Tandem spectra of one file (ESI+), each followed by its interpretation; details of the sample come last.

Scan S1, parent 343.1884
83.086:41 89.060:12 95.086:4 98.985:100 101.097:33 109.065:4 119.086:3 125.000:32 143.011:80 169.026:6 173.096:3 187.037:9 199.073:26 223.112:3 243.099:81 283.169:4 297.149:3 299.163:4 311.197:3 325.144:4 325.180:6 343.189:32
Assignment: [M+H]+ of C14H31O7P; best candidate, uncertain: bis(2-butoxyethyl) 2-hydroxyethyl phosphate, CCCCOCCOP(=O)(OCCO)OCCOCCCC. Likely class: Organic phosphoric acids and derivatives. Estimated probability 0.62. Observed at 8.2 min.
Ranked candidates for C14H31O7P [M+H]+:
- bis(2-butoxyethyl) 2-hydroxyethyl phosphate, CCCCOCCOP(=O)(OCCO)OCCOCCCC: 62%
- CCCCOCCOCCOP(=O)(O)OCCOCCCC (in silico): 5%
- other: 33%
Peaks:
- m/z 343.189 precursor
- m/z 243.099 C8H20O6P+
- m/z 199.073 C6H16O5P+
- m/z 187.037 C4H12O6P+
- m/z 169.026 C4H10O5P+
- m/z 143.011 C2H8O5P+
- m/z 125.000 C2H6O4P+
- m/z 101.097 C6H13O+
- m/z 98.985 H4O4P+
- m/z 89.060 C4H9O2+
- m/z 83.086 C6H11+

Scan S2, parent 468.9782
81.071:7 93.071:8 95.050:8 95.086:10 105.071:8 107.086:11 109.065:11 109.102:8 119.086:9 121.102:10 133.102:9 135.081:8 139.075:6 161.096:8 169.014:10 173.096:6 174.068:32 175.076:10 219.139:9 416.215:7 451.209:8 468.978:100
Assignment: Small ions: 135.081 C9H11O+, 119.086 C9H11+, 109.102 C8H13+, 109.065 C7H9O+, 107.086 C8H11+, 105.071 C8H9+, 95.086 C7H11+, 95.050 C6H7O+, 93.071 C7H9+, 81.071 C6H9+. Observed at 8.2 min.

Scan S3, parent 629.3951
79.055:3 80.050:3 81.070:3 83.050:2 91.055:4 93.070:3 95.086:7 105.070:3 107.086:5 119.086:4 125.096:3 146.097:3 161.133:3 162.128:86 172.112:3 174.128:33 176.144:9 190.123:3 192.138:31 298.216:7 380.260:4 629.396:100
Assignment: Small ions: 174.128 C12H16N+, 162.128 C11H16N+, 107.086 C8H11+, 95.086 C7H11+. Tentative formulas, best first: C39H53N2O5+ 0.44. Observed at 8.3 min.

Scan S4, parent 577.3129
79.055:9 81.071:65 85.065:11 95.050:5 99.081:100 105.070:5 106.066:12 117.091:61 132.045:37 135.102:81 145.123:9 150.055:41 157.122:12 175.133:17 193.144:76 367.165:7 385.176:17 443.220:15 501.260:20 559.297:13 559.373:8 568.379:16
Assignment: Small ions: 157.122 C9H17O2+, 145.123 C8H17O2+, 135.102 C6H15O3+, 117.091 C6H13O2+, 106.066 C7H8N+, 99.081 C6H11O+, 95.050 C6H7O+, 85.065 C5H9O+, 81.071 C6H9+, 79.055 C6H7+. Tentative formulas, best first: C30H45N2O9+ 0.13. Observed at 8.3 min.

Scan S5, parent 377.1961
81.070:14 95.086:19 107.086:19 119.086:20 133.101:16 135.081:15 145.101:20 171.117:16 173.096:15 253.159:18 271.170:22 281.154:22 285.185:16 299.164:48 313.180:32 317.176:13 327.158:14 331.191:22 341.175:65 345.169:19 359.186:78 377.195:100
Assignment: Ion C21H29O6+, likely [M+H]+ of C21H28O6; structure open. Likely class: Prenol lipids. Estimated probability 0.89. Observed at 8.4 min.
Peaks:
- m/z 377.195 precursor
- m/z 359.186 C21H27O5+
- m/z 341.175 C21H25O4+
- m/z 331.191 C20H27O4+
- m/z 317.176 C19H25O4+
- m/z 313.180 C20H25O3+
- m/z 271.170 C18H23O2+
- m/z 253.159 C18H21O+
- m/z 173.096 C12H13O+
- m/z 171.117 C13H15+
- m/z 135.081 C9H11O+
- m/z 119.086 C9H11+
- m/z 107.086 C8H11+
- m/z 95.086 C7H11+
- m/z 81.070 C6H9+

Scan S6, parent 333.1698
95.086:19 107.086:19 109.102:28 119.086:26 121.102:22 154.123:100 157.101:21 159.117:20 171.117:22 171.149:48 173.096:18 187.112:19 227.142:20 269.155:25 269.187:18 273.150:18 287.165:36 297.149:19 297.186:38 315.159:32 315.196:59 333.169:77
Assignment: Ion formula probably C19H25O5+. Estimated probability 0.82. Observed at 8.4 min.
Peaks:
- m/z 333.169 precursor
- m/z 315.159 C19H23O4+
- m/z 297.149 C19H21O3+
- m/z 287.165 C18H23O3+
- m/z 273.150 C17H21O3+
- m/z 269.155 C18H21O2+
- m/z 187.112 C13H15O+
- m/z 173.096 C12H13O+
- m/z 171.117 C13H15+
- m/z 157.101 C12H13+
- m/z 119.086 C9H11+
- m/z 109.102 C8H13+
- m/z 107.086 C8H11+
- m/z 95.086 C7H11+

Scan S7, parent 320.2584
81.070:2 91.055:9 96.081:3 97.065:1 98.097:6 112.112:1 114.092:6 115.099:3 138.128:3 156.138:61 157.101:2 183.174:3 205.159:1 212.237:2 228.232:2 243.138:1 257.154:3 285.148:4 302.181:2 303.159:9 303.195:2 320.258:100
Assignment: Ion C20H34NO2+, likely [M+H]+ of C20H33NO2; structure open. Likely class: Benzene and substituted derivatives. Estimated probability 0.86. Observed at 8.5 min.
Peaks:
- m/z 320.258 precursor
- m/z 183.174 C12H23O+
- m/z 156.138 C9H18NO+
- m/z 138.128 C9H16N+
- m/z 114.092 C6H12NO+
- m/z 98.097 C6H12N+
- m/z 96.081 C6H10N+
- m/z 91.055 C7H7+

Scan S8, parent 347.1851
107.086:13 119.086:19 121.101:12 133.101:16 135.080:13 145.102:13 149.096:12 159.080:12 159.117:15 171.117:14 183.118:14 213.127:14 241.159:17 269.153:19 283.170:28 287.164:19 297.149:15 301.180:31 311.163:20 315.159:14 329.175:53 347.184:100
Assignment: Neutral losses: H2O to 329.175, CH2O2 to 301.180, C2H4O2 to 287.164, CH2O2 + H2O to 283.170. Small ions: 171.117 C13H15+, 119.086 C9H11+, 107.086 C8H11+. Observed at 8.5 min.

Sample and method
Source given for the study: environmental samples
Instrument: Q Exactive
Sample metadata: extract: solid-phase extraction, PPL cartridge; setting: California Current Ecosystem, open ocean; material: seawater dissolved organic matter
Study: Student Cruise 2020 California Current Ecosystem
